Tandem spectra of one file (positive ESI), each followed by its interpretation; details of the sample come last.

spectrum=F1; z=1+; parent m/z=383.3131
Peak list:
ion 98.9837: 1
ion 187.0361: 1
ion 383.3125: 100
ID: Composition C21H44NaO4+; not identified further. Another ion of the same compound would help confirm this. Retention time: 638 s.

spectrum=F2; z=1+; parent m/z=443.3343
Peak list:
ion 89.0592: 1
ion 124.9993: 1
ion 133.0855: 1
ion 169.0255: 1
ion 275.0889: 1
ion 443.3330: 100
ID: Composition C23H48NaO6+; not identified further. Another ion of the same compound would help confirm this. Retention time: 617 s.

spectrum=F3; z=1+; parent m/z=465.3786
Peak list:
ion 57.0701: 27 <C4H9+>
ion 59.0488: 29 <C3H7O+>
ion 71.0851: 85 <C5H11+>
ion 89.0592: 100
ion 117.0906: 25 <C6H13O2+>
ion 133.0856: 90
ion 227.1999: 30 <C14H27O2+>
ion 385.2913: 36
ion 437.1487: 22
ion 460.1648: 52
ID: Tentatively CCCCCCCCCCCCCOCCOCCOCCOCCOCCOCCO or a related isomer (C25H52O7, [M+H]+). Class: Organooxygen compounds. (p = 0.51). Retention time: 621 s.
Possible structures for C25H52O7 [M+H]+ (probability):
- CCCCCCCCCCCCCOCCOCCOCCOCCOCCOCCO 0.20
- CCCCCCCCCCCCOCC(C)OCCOCCOCCOCCOCCO (in silico) 0.04
- other 0.76

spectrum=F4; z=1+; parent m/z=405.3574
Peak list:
ion 57.0695: 49 <C4H9+>
ion 71.0851: 100 <C5H11+>
ion 85.1007: 100 <C6H13+>
ion 89.0592: 42
ion 97.1006: 21 <C7H13+>
ion 103.0745: 18 <C5H11O2+>
ion 111.1162: 32 <C8H15+>
ion 265.0615: 49
ion 325.2710: 21 <C20H37O3+ (loss of C3H12O2)>
ion 335.1388: 51
ID: Best ion formula, uncertain: C23H49O5+. (p = 0.56). Retention time: 636 s.
Possible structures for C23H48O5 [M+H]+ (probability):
- CCCCCCCCCCCCCOCC(C)OCC(C)OCCOCCO 0.43
- other 0.57

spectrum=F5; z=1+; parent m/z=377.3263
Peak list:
ion 57.0695: 22 <C4H9+>
ion 71.0851: 45 <C5H11+>
ion 85.1007: 40 <C6H13+>
ion 89.0592: 100
ion 107.0698: 15 <C4H11O3+>
ion 133.0855: 82
ion 151.0960: 16 <C6H15O4+>
ion 177.1117: 13
ion 195.1222: 60 <C8H19O5+>
ion 227.2000: 11
ID: Tentatively 2-[2-[2-(2-tridecoxyethoxy)ethoxy]ethoxy]ethanol, CCCCCCCCCCCCCOCCOCCOCCOCCO or a related isomer (C21H44O5, [M+H]+). (p = 0.58). Retention time: 612 s.
Possible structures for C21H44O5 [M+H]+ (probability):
- 2-[2-[2-(2-tridecoxyethoxy)ethoxy]ethoxy]ethanol, CCCCCCCCCCCCCOCCOCCOCCOCCO 0.58
- other 0.42

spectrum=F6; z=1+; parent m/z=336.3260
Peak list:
ion 81.0694: 19 <C6H9+>
ion 83.0851: 17 <C6H11+>
ion 95.0850: 26 <C7H11+>
ion 97.1007: 20 <C7H13+>
ion 109.1007: 25 <C8H13+>
ion 123.1164: 18 <C9H15+>
ion 301.2882: 64 <C22H37+ (loss of H2O + NH3)>
ion 319.2986: 100 <C22H39O+ (loss of NH3)>
ion 320.3021: 17
ion 336.3251: 71 <C22H42NO+ precursor>
ID: Tentatively the lipid FA 22:2 amide (C22H41NO, [M+H]+). (p = 0.62). Retention time: 638 s.

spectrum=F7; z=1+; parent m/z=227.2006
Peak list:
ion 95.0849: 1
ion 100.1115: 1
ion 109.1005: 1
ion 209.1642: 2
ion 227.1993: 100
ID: Likely formula C14H26O2 ([M+H]+, ion C14H27O2+). Retention time: 617 s.

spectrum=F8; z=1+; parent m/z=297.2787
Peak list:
ion 83.0851: 27 <C6H11+>
ion 95.0850: 24 <C7H11+>
ion 97.1007: 34 <C7H13+>
ion 121.1007: 25 <C9H13+>
ion 135.1164: 42 <C10H15+>
ion 149.1320: 41 <C11H17+>
ion 163.1477: 27 <C12H19+>
ion 177.1633: 22
ion 247.2414: 100 <C18H31+ (loss of CH6O2)>
ion 265.2519: 57 <C18H33O+ (loss of CH4O)>
ID: Likely formula C19H36O2 ([M+H]+, ion C19H37O2+). Class: Fatty Acyls. (p = 0.84). Retention time: 636 s.

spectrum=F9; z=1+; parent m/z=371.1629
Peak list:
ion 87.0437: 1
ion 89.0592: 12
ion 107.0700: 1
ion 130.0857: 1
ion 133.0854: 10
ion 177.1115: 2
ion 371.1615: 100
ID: Ranked ion formulas (unconfirmed): C17H27N2O5S+ (score 0.66, explains 100%). The first would be C17H26N2O5S as [M+H]+. Under C17H27N2O5S+: fragment formulas: 130.0857 C6H12NO2+, 107.0700 C4H11O3+, 87.0437 C4H7O2+. Retention time: 616 s.

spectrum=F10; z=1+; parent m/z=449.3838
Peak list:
ion 57.0695: 52 <C4H9+>
ion 69.0695: 16 <C5H9+>
ion 71.0851: 100 <C5H11+>
ion 85.1007: 94 <C6H13+>
ion 89.0592: 45
ion 97.1006: 22 <C7H13+>
ion 103.0749: 18 <C5H11O2+>
ion 111.1164: 32 <C8H15+>
ion 133.0855: 26
ion 369.2964: 21
ID: Best ion formula, uncertain: C25H53O6+. (p = 0.51). Retention time: 635 s.
Possible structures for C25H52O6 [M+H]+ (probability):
- CCCCCCCCCCCCCOCC(C)OCC(C)OCCOCCOCCO 0.10
- CCCCCCCCCCCCOCC(C)OCC(C)OCC(C)OCCOCCO 0.06
- other 0.84

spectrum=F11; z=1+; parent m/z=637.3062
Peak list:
ion 147.1168: 6 <C11H15+>
ion 184.0734: 3
ion 239.0466: 5 <C11H12O4P+>
ion 295.1075: 5 <C15H20O4P+>
ion 337.0227: 29 <C11H15O8P2+>
ion 393.0848: 43 <C15H23O8P2+>
ion 469.1163: 14 <C21H27O8P2+>
ion 525.1785: 73 <C25H35O8P2+>
ion 581.2410: 100 <C29H43O8P2+ (loss of C4H8)>
ID: [M+H]+ of C33H50O8P2; best candidate, uncertain: CC(C)(C)c1ccc(OP2(=O)OCC3(CO2)COP(=O)(Oc2ccc(C(C)(C)C)cc2C(C)(C)C)OC3)c(C(C)(C)C)c1. Class: Organic phosphoric acids and derivatives. (p = 0.65). Retention time: 630 s.
Possible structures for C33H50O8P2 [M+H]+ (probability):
- CC(C)(C)c1ccc(OP2(=O)OCC3(CO2)COP(=O)(Oc2ccc(C(C)(C)C)cc2C(C)(C)C)OC3)c(C(C)(C)C)c1 0.65
- other 0.35

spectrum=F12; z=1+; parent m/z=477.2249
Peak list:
ion 81.0694: 8 <C6H9+>
ion 95.0849: 8 <C7H11+>
ion 109.1004: 9 <C8H13+>
ion 111.1166: 15 <C8H15+>
ion 133.1004: 6 <C10H13+>
ion 279.0618: 87 <C15H12NaO4+>
ion 285.2017: 9
ion 365.1682: 43
ion 389.1738: 20 <C25H25O4+ (loss of C2H9NaO2)>
ion 477.2208: 100 <C27H34NaO6+ precursor>
ID: Likely formula C27H34O6 ([M+Na]+, ion C27H34NaO6+). A better scan would help confirm this. (p = 0.81). Retention time: 626 s.
Possible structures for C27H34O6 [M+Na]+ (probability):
- CC(C)C(=O)OCC(C)(C)C(OC(=O)c1ccccc1C(=O)OCc1ccccc1)C(C)C 0.40
- CCCC(=O)OCC(C)(C)C(OC(=O)c1ccccc1C(=O)OCc1ccccc1)C(C)C 0.05
- CC(C)C(=O)OC(C)(C)CC(C)(C)COC(=O)c1ccccc1C(=O)OCc1ccccc1 0.04
- CCC(OC(=O)c1ccccc1C(=O)OCc1ccccc1)C(C)C(C)(C)OC(=O)C(C)C 0.03
- other 0.48

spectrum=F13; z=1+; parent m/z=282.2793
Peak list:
ion 83.0852: 14 <C6H11+>
ion 97.1008: 19 <C7H13+>
ion 111.1165: 13 <C8H15+>
ion 114.0910: 13 <C6H12NO+>
ion 128.1067: 10 <C7H14NO+>
ion 135.1165: 14 <C10H15+>
ion 149.1321: 14 <C11H17+>
ion 247.2416: 42 <C18H31+ (loss of H2O + NH3)>
ion 265.2522: 33 <C18H33O+ (loss of NH3)>
ion 282.2786: 100 <C18H36NO+ precursor>
ID: Tentatively the lipid FA 18:1 amide (C18H35NO, [M+H]+). (p = 0.51). Retention time: 634 s.

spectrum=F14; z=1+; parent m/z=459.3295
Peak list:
ion 87.0437: 2 <C4H7O2+>
ion 89.0593: 22 <C4H9O2+>
ion 95.0854: 1 <C7H11+>
ion 107.0700: 2 <C4H11O3+>
ion 109.1016: 2 <C8H13+>
ion 123.1170: 2 <C9H15+>
ion 133.0855: 20 <C6H13O3+>
ion 159.1169: 2 <C12H15+>
ion 177.1109: 3 <C8H17O4+>
ion 459.3248: 100 <C23H48NaO7+ precursor>
ID: Best ion formula, uncertain: C23H48NaO7+. Another ion of the same compound would help confirm this. (p = 0.88). Retention time: 626 s.

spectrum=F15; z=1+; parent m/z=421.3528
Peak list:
ion 57.0695: 12 <C4H9+>
ion 59.0488: 15 <C3H7O+>
ion 71.0851: 42 <C5H11+>
ion 89.0592: 12
ion 97.1008: 4
ion 113.1321: 4
ion 117.0906: 15 <C6H13O2+>
ion 133.0855: 11
ion 227.1993: 7 <C14H27O2+>
ion 341.2653: 100
ID: Likely formula C23H48O6 ([M+H]+, ion C23H49O6+). Class: Organooxygen compounds. (p = 0.98). Retention time: 623 s.
Possible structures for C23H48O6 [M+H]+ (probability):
- 2-[2-[2-[2-(2-tridecoxyethoxy)ethoxy]ethoxy]ethoxy]ethanol, CCCCCCCCCCCCCOCCOCCOCCOCCOCCO 0.30
- CC(C)CCCCCCCCCCOCCOCCOCCOCCOCCO 0.05
- other 0.65

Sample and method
Source given for the study: environmental samples
Mass spectrometer: LTQ Orbitrap Elite
Sample: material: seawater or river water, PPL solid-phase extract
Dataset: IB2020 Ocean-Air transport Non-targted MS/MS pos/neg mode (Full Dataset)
